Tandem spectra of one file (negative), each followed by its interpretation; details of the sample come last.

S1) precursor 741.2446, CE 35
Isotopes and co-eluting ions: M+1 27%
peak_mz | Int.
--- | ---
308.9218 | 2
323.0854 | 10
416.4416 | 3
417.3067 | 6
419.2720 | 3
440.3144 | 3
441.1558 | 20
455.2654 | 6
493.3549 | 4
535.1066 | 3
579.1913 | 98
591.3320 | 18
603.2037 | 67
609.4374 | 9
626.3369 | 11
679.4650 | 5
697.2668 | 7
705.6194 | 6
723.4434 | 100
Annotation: Best ion formula, uncertain: C30H45O21-. RT = 34.8 min

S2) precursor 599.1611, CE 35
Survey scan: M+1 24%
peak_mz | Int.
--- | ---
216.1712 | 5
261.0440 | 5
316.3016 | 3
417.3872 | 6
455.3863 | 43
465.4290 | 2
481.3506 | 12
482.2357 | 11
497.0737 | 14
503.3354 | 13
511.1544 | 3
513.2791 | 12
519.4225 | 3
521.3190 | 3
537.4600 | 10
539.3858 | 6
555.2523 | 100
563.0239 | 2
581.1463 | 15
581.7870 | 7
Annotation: Best ion formula, uncertain: C26H31O16-. Much of the strong signal is not assigned to this ion. RT = 35.0 min

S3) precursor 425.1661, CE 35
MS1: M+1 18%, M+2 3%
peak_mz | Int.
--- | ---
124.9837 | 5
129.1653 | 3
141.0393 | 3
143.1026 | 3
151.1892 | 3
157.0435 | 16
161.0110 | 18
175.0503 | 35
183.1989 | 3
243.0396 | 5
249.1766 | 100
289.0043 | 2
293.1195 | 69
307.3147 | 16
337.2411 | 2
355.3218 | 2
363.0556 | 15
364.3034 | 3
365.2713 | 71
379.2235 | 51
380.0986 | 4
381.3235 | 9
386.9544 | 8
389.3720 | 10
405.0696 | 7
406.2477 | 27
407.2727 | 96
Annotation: Best ion formula, uncertain: C17H29O12-. This scan alone may not settle the call. Much of the strong signal is not assigned to this ion. RT = 35.0 min

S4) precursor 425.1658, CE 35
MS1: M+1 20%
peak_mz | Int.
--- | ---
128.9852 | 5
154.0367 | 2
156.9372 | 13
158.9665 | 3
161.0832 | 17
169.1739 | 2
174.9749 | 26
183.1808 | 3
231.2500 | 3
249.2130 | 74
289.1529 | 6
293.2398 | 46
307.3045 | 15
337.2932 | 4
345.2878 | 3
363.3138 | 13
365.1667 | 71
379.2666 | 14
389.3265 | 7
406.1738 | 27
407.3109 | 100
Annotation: Best ion formula, uncertain: C17H29O12-. This scan alone may not settle the call. Much of the strong signal is not assigned to this ion. RT = 35.0 min

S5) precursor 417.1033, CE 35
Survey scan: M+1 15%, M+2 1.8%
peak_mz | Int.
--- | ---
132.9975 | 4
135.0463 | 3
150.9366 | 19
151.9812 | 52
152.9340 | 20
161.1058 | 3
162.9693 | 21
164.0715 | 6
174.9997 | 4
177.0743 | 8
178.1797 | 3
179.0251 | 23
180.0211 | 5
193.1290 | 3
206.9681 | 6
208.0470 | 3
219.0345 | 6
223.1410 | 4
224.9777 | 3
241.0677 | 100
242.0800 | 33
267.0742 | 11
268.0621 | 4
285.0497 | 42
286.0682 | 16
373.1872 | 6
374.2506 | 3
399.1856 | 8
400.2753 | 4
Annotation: Ranked ion formulas (unconfirmed): C13H27N2O7P2S- 0.22. RT = 35.2 min

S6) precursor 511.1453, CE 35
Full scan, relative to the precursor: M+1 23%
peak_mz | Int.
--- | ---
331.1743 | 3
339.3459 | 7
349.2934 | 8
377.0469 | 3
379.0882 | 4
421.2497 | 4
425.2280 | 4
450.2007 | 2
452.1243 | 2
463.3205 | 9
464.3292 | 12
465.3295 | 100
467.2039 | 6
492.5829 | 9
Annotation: Best ion formula, uncertain: C23H27O13-. Much of the strong signal is not assigned to this ion. RT = 35.3 min

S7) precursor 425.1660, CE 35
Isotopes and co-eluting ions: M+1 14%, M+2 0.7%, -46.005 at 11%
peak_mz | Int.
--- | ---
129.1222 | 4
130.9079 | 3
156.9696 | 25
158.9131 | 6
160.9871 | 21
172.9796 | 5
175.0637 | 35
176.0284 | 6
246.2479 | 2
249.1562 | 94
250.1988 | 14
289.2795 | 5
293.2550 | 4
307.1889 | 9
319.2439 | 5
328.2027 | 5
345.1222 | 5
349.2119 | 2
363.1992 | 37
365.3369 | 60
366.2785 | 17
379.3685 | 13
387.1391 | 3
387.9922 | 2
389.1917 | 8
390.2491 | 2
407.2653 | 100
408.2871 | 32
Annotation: Best ion formula, uncertain: C17H29O12-. This scan alone may not settle the call. Much of the strong signal is not assigned to this ion. RT = 35.3 min

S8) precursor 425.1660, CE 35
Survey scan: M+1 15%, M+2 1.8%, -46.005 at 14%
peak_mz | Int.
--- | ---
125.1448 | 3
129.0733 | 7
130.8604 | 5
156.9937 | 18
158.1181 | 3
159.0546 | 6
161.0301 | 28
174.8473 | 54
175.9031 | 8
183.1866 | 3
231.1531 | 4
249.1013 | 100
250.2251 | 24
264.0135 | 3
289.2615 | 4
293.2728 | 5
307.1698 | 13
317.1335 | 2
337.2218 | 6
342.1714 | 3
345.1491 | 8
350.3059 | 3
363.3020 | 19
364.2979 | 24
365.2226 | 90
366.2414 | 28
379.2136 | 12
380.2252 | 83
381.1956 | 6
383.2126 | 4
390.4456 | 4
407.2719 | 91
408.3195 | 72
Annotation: Best ion formula, uncertain: C17H29O12-. This scan alone may not settle the call. Much of the strong signal is not assigned to this ion. RT = 35.4 min

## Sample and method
Listed for the study as a whole: Petroselinum crispum, blank sample
Acquired on: LTQ-FT (Thermo Fisher Scientific)
Run details: cultivar: Paramount; organism: Petroselinum crispum; treatment: cultivation shelf grown; tissue: shoot
Title: LC-MS analysis of parsley
